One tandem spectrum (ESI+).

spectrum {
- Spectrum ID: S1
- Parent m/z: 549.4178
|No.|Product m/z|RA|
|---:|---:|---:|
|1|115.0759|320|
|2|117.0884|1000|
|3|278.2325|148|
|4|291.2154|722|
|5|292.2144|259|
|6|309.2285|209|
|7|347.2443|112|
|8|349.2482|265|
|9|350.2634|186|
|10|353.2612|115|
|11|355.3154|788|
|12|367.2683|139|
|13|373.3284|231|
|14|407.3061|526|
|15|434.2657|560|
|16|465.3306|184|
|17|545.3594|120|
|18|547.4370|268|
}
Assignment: Low-mass fragments fit 115.0759 C6H11O2+. Retention time: 28.9 min.

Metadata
Organism or sample type: Bacteria (unidentified marine isolate)
Mass spectrometer: micrOTOF-Q II
Extract: ethyl acetate
Medium: A1 liquid medium
Method: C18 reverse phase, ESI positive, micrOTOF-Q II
Material: bacterial culture extract
Insecticidal activity class: C
Dataset: Dataset Creation from GNPS Molcular Networking
Tags: Marine, Bacteria
